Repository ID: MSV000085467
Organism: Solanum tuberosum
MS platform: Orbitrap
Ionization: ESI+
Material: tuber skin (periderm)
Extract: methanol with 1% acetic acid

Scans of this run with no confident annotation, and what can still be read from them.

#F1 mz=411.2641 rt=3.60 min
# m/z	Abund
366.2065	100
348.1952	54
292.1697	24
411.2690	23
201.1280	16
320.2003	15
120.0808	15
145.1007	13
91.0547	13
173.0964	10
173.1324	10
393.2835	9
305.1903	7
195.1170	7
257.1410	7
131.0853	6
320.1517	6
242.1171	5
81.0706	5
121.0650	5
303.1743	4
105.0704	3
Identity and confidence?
Neutral losses: C2H7N to 366.2065. Candidate ion formulas, none certain: C25H35N2O3+ (score 0.63, explains 79%). If right, neutral C25H34N2O3, [M+H]+. If C25H35N2O3+: peaks explained: 366.2065 C23H28NO3+, 348.1952 C23H26NO2+, 305.1903 C22H25O+, 292.1697 C20H22NO+, 201.1280 C14H17O+, 195.1170 C15H15+, 173.1324 C13H17+, 173.0964 C12H13O+, 145.1007 C11H13+, 131.0853 C10H11+, 121.0650 C8H9O+, 120.0808 C8H10N+, 91.0547 C7H7+, 81.0706 C6H9+.

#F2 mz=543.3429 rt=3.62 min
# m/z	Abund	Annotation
466.2580	100	C28H36NO5+
139.0752	44	C8H11O2+
258.1490	36	C16H20NO2+
120.0811	23	C8H10N+
91.0548	20	C7H7+
119.0856	12	C9H11+
147.0801	12	C10H11O+
109.0652	10	C7H9O+
159.0804	9	C11H11O+
434.2307	9
117.0700	8	C9H9+
398.2130	8
143.0861	8	C11H11+
135.0807	8	C9H11O+
416.2199	7
121.0654	7	C8H9O+
216.1019	7	C13H14NO2+
95.0859	7	C7H11+
107.0861	7	C8H11+
250.8259	7
251.1433	6	C18H19O+
443.1249	6
What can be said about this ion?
Best ion formula, uncertain: C31H47N2O6+.

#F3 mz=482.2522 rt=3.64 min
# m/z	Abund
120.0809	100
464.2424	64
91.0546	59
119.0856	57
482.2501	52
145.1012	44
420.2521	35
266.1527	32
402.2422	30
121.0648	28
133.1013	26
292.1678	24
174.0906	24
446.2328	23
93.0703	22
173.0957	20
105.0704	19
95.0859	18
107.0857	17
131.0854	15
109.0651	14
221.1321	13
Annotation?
Neutral losses: H2O to 464.2424, 2 H2O to 446.2328. Candidate ion formulas, none certain: C28H36NO6+ (score 0.78, explains 92%). If C28H36NO6+: fragment formulas: 464.2424 C28H34NO5+, 446.2328 C28H32NO4+, 402.2422 C27H32NO2+, 221.1321 C17H17+, 173.0957 C12H13O+, 145.1012 C11H13+, 133.1013 C10H13+, 131.0854 C10H11+, 121.0648 C8H9O+, 120.0809 C8H10N+, 119.0856 C9H11+, 109.0651 C7H9O+, 107.0857 C8H11+, 105.0704 C8H9+, 95.0859 C7H11+, 93.0703 C7H9+, 91.0546 C7H7+.
